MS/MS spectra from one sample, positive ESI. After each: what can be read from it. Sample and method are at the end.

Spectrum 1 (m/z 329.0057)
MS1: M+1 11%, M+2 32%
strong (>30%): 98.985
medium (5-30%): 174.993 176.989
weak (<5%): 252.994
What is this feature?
Best ion formula, uncertain: C9H19Cl3O4P+. Class: Organic phosphoric acids and derivatives. The selected precursor is its M+2 isotope peak. Estimated probability 0.86. Observed at 1424 s. Collision energy 40.

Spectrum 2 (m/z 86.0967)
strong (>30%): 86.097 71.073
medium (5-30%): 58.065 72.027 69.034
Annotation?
The ion is C5H12N+. Class: Organonitrogen compounds. Estimated probability 1.00. The spectrum may be mixed. Observed at 1424 s. Collision energy 40.
Structure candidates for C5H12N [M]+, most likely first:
  n,n,n-trimethylethenaminium, C=C[N+](C)(C)C 0.21
  1,1-dimethylazetidin-1-ium, C[N+]1(C)CCC1 0.04
  not listed 0.75
Annotated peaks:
  86.097 = C5H12N+ precursor
  58.065 = C3H8N+

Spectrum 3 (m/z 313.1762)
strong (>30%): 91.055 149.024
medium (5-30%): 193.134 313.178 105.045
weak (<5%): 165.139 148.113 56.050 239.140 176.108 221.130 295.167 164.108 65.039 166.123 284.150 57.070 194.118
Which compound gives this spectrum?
Ranked ion formulas (unconfirmed): C15H25N2O5+, score 0.95. The first would be C15H24N2O5 as [M+H]+. Under C15H25N2O5+: assigned ions: 193.134 C11H17N2O+, 149.024 C8H5O3+, 105.045 C6H5N2+, 91.055 C7H7+. The spectrum may be mixed. Observed at 1424 s. Collision energy 40.

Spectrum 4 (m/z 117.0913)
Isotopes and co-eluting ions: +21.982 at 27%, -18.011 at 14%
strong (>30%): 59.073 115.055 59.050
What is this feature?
The ion is C6H13O2+. Possibly formed in the source. Much of the strong signal is not assigned to this ion. Observed at 1424 s. Collision energy 40.

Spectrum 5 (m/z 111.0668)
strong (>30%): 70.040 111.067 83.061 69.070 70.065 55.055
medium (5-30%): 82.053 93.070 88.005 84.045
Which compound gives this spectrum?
The ion is C4H7N4+. The spectrum may be mixed. Observed at 1425 s. Collision energy 40.

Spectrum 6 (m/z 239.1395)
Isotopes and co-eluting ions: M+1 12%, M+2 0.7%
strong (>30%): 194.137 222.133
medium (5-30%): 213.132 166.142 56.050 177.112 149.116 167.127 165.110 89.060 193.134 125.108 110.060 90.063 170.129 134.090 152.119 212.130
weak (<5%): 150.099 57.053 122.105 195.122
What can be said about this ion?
Best ion formula, uncertain: C12H19N2O3+. This ion alone may not settle the call. Much of the strong signal is not assigned to this ion. Observed at 1425 s. Collision energy 40.

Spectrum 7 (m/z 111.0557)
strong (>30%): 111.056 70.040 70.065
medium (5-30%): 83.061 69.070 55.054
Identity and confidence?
Ion C5H7N2O+, likely [M+H]+ of C5H6N2O; structure open. The spectrum may be mixed. Observed at 1425 s. Collision energy 40.

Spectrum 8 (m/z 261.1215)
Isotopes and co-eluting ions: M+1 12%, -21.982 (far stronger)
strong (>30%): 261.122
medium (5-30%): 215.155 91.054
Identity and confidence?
Best ion formula, uncertain: C12H18N2NaO3+. A better scan would help confirm this. Observed at 1426 s. Collision energy 40.

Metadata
Instrument: Thermo Q Exactive HF-X Orbitrap
Preparation in this study: Serum extracted with 10 volumes ice-cold 80% methanol with 13C6-hippuric acid internal standard; HILIC (SeQuant ZIC-pHILIC) LC-MS on Q Exactive HF-X, full MS with polarity switching; pooled QC with data-dependent MS/MS.
Method: positive ion data-dependent MS/MS
Run type: pooled QC
Run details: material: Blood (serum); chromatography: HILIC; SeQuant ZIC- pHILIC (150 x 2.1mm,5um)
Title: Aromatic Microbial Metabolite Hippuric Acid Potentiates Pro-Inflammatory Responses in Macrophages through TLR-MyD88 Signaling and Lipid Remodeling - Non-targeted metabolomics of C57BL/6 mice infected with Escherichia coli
